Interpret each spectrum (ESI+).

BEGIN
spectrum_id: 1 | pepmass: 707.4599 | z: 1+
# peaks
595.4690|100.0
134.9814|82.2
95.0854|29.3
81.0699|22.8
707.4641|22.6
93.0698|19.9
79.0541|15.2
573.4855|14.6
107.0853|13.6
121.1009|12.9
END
Fragment formulas: 134.9814 CH5NaO4P+, 95.0854 C7H11+, 81.0699 C6H9+. Likely formula C38H69O8P ([M+Na]+, ion C38H69NaO8P+). Class: Glycerophospholipids. Eluted at 5.4 min.
Ranked candidates for C38H69O8P [M+Na]+: 0.30 CCC=CCC=CCC=CCCCCCCCC(=O)OC(COC(=O)CCCCCCCCCCCCCCC)COP(=O)(O)OC; 0.04 CCC=CCC=CCC=CCCCCCCCC(=O)OCC(COP(=O)(O)OC)OC(=O)CCCCCCCCCCCCCCC (in silico); 0.03 CCCCC=CCC=CCCCCCCCC(=O)OC(COC(=O)CCCCCCCC=CCCCCCCC)COP(=O)(O)OC; 0.63 other

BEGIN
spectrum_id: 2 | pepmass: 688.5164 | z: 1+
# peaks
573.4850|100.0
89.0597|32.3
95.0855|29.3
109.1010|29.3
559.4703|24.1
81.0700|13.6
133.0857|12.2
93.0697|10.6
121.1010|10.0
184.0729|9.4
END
Tentative composition C34H74NO12+. A better scan would help confirm this. Eluted at 5.4 min.
Ranked candidates for C34H70O12 [M+NH4]+: 0.29 CCCCCCCCCCCCOCCOCCOCCOCCOCCOCCOCCOCCOCCOCCOCCO; 0.04 CCCCCCCCCCOCC(C)OCC(C)OCCOCCOCCOCCOCCOCCOCCOCCOCCO (in silico); 0.67 other

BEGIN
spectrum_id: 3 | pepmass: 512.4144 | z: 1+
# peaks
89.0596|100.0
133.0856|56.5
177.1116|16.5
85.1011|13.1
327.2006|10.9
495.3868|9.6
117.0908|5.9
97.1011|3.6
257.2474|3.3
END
[M+NH4]+ of C26H54O8; probably Dodecylheptaglycol, CCCCCCCCCCCCOCCOCCOCCOCCOCCOCCOCCO or a near isomer. Class: Organooxygen compounds. Eluted at 5.5 min.
Ranked candidates for C26H54O8 [M+NH4]+: 0.70 Dodecylheptaglycol, CCCCCCCCCCCCOCCOCCOCCOCCOCCOCCOCCO; 0.30 other

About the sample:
Organism: Cucumis melo and Bacillus subtilis
Mass spectrometer: Q Exactive
Preparation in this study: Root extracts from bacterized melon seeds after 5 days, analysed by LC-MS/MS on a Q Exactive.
Material: seed root
Time: 5 days
Setting: root position: extremo
Strain: FZB42
Genotype: fen knockout
Data set: Bacterized roots 3
Tags: bacterial interactions
